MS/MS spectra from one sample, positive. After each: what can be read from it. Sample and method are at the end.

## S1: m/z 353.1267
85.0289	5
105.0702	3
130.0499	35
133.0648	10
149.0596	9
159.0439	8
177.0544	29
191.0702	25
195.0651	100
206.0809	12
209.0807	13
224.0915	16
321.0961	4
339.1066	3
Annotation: By mass alone: 130.0499 C5H8NO3+, 85.0289 C4H5O2+. Eluted at 2.8 min.

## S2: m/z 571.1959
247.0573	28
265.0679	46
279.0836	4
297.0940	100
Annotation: Best ion formula, uncertain: C24H36NaO14+. Eluted at 2.8 min.
Peak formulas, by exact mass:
247.0573 C11H12NaO5+
265.0679 C11H14NaO6+
297.0940 C12H18NaO7+

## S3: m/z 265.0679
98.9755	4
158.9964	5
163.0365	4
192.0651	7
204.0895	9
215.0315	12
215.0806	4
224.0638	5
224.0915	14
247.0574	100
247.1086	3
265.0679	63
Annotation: Likely formula C11H14O6 ([M+Na]+, ion C11H14NaO6+). This scan alone may not settle the call. Eluted at 2.9 min.
Peak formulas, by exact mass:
163.0365 C7H8NaO3+
247.0574 C11H12NaO5+ (H2O lost)
265.0679 precursor
Candidates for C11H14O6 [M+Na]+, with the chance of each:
COC(=O)C1=COC(O)C2C(C)=CC(O)C12O 0.09
COC(=O)C1=COC(O)C2C1C=CC2(O)CO 0.05
COC(=O)C1=COC(O)=C2C(C)(O)CCC12O 0.03
COC(=O)C1=COC(O)C2C(CO)=CCC12O (in silico) 0.03
not listed 0.80

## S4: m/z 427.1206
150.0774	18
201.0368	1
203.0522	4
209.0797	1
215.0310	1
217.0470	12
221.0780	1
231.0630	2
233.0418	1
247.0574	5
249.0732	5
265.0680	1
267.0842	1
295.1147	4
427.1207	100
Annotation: Likely formula C17H24O11 ([M+Na]+, ion C17H24NaO11+). Eluted at 2.9 min.
Peak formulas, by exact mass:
201.0368 C6H10NaO6+
203.0522 C6H12NaO6+
215.0310 C10H8NaO4+
217.0470 C10H10NaO4+
231.0630 C11H12NaO4+
233.0418 C10H10NaO5+
247.0574 C11H12NaO5+
249.0732 C11H14NaO5+
267.0842 C11H16NaO6+
427.1207 precursor

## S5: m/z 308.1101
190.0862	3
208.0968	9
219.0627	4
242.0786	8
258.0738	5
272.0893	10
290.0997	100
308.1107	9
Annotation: Reads as calcium adduct ion (CaC7H23N3O6Na+). Eluted at 2.9 min.

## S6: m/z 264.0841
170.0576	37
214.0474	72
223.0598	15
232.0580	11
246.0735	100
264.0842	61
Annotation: Likely formula C11H15NO5 ([M+Na]+, ion C11H15NNaO5+). Eluted at 2.9 min.
Peak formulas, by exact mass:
170.0576 C9H9NNaO+ (C2H6O4 lost)
223.0598 C11H11O5+ (H4NNa lost)
232.0580 C10H11NNaO4+ (CH4O lost)
246.0735 C11H13NNaO4+ (H2O lost)
264.0842 precursor

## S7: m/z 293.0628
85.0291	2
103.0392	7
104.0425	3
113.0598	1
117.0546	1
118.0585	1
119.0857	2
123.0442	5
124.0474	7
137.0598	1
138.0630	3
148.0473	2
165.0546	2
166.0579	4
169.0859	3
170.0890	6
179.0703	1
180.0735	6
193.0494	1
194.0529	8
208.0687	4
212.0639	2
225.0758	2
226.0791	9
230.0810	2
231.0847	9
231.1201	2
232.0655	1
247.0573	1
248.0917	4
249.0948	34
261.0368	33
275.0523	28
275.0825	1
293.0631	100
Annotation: Likely formula C12H14O7 ([M+Na]+, ion C12H14NaO7+). Eluted at 2.9 min.

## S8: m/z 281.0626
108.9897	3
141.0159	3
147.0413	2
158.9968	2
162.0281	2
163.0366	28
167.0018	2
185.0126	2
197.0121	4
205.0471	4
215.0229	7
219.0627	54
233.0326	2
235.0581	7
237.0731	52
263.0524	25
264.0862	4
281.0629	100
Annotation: Likely formula C11H14O7 ([M+Na]+, ion C11H14NaO7+). Eluted at 2.9 min.
Peak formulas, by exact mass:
108.9897 C3H2NaO3+
141.0159 C4H6NaO4+
163.0366 C7H8NaO3+
205.0471 C9H10NaO4+ (C2H4O3 lost)
219.0627 C10H12NaO4+ (CH2O3 lost)
235.0581 C10H12NaO5+ (CH2O2 lost)
237.0731 C10H14NaO5+ (CO2 lost)
263.0524 C11H12NaO6+ (H2O lost)
281.0629 precursor

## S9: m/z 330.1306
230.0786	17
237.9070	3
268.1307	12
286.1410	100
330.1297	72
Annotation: Candidate ion formulas, none certain: C11H25NO8P+ (score 0.29, explains 61%). Mass differences fit CO2 to 286.1410. Eluted at 2.9 min.

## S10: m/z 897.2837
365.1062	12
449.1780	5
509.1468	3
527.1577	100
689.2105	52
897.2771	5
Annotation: Best ion formula, uncertain: C35H54NaO25+. Another ion of the same compound would help confirm this. Eluted at 3.0 min.
Peak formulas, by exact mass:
365.1062 C12H22NaO11+
449.1780 C21H30NaO9+
527.1577 C18H32NaO16+
689.2105 C24H42NaO21+
897.2771 precursor

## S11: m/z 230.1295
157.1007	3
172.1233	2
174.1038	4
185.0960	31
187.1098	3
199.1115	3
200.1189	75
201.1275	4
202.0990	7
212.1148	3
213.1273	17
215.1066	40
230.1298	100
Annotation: Likely formula C13H15N3O ([M+H]+, ion C13H16N3O+). Eluted at 3.0 min.
Peak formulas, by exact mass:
174.1038 C10H12N3+ (C3H4O lost)
200.1189 C12H14N3+ (CH2O lost)
213.1273 C13H15N3+•
215.1066 C12H13N3O+•
230.1298 precursor

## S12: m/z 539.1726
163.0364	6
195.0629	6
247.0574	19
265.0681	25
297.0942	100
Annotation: Likely formula C23H32O13 ([M+Na]+, ion C23H32NaO13+). Eluted at 3.0 min.
Peak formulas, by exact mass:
163.0364 C7H8NaO3+
195.0629 C8H12NaO4+
247.0574 C11H12NaO5+
265.0681 C11H14NaO6+
297.0942 C12H18NaO7+

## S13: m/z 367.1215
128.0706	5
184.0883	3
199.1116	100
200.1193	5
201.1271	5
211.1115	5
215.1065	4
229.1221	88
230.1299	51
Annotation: Candidate ion formulas, none certain: C19H19N4O2S+ (score 0.29, explains 97%). By mass alone: 128.0706 C6H10NO2+. Eluted at 3.0 min.

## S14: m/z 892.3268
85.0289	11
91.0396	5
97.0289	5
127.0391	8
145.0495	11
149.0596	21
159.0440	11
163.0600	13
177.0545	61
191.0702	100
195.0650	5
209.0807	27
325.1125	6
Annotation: Likely formula C35H54O25 ([M+NH4]+, ion C35H58NO25+). Eluted at 3.0 min.
Peak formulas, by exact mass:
85.0289 C4H5O2+
91.0396 C3H7O3+
97.0289 C5H5O2+
127.0391 C6H7O3+
145.0495 C6H9O4+
149.0596 C9H9O2+
159.0440 C10H7O2+
163.0600 C6H11O5+
177.0545 C10H9O3+
191.0702 C11H11O3+
195.0650 C10H11O4+
209.0807 C11H13O4+
325.1125 C12H21O10+

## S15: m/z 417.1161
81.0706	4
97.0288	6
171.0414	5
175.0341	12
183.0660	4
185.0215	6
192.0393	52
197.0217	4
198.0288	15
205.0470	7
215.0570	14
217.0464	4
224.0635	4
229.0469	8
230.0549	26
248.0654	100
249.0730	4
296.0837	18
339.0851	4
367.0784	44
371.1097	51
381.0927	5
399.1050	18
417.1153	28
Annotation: Likely formula C19H22O9 ([M+Na]+, ion C19H22NaO9+). Eluted at 3.1 min.
Peak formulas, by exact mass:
81.0706 C6H9+
97.0288 C5H5O2+
171.0414 C9H8NaO2+
185.0215 C9H6NaO3+
192.0393 C8H9NaO4+•
198.0288 C10H7NaO3+•
205.0470 C9H10NaO4+
229.0469 C11H10NaO4+
230.0549 C11H11NaO4+•
248.0654 C11H13NaO5+•
249.0730 C11H14NaO5+
339.0851 C17H16NaO6+ (C2H6O3 lost)
371.1097 C18H20NaO7+ (CH2O2 lost)
399.1050 C19H20NaO8+ (H2O lost)
417.1153 precursor

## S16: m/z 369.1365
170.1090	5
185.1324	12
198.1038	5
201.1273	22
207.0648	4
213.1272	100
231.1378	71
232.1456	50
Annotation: Candidate ion formulas, none certain: C18H25O6S+ (score 0.35, explains 95%); C21H22ClN2O2+ (score 0.28, explains 91%). Eluted at 3.1 min.

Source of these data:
Source: Stachytarpheta cayennensis
Acquired on: Q Exactive
This injection: method: C18 reverse phase, positive mode, Q Exactive; material: plant; extract: methanol-water (4:1); latitude and longitude as deposited: 21.64 N, 158.05 W
Title: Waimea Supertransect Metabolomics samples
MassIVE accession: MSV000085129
